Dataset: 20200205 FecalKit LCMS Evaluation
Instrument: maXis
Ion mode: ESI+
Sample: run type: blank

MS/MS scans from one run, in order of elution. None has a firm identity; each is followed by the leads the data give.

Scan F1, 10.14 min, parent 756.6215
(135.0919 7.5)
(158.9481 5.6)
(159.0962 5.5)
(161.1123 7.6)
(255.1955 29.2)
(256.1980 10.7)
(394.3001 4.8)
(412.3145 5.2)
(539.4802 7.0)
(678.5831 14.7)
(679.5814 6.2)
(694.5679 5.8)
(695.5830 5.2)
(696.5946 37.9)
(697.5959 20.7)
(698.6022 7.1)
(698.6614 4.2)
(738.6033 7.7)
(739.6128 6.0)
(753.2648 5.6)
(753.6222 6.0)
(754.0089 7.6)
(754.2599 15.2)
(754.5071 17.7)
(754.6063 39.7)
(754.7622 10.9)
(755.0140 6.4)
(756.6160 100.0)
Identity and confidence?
The ion is C47H82NO6+. A better scan would help confirm this.

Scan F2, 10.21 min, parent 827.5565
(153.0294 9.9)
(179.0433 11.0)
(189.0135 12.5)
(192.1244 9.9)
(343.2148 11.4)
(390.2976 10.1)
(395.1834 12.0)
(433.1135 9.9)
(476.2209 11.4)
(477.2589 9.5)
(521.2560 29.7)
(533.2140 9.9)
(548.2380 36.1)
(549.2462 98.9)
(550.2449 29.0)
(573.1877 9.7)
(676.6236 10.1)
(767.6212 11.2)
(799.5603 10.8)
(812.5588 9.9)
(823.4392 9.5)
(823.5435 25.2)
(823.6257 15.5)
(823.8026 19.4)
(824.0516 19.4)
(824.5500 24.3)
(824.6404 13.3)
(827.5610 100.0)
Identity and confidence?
Mass differences fit CO to 799.5603. Fragments with one fitting formula: 153.0294 C6H5N2O3+. Formula: undetermined. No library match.

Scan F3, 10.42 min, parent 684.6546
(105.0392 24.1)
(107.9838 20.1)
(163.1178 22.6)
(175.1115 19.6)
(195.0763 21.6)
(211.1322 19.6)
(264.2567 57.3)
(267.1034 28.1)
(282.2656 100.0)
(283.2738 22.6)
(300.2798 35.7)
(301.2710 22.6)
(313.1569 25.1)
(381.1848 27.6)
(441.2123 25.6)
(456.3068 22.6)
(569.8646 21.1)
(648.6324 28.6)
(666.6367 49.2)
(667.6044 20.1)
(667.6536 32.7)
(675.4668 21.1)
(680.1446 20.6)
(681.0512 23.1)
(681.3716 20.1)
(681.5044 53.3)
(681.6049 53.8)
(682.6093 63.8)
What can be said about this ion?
Tentative composition C42H86NO5+. Some main peaks are unassigned, so the spectrum may be mixed.
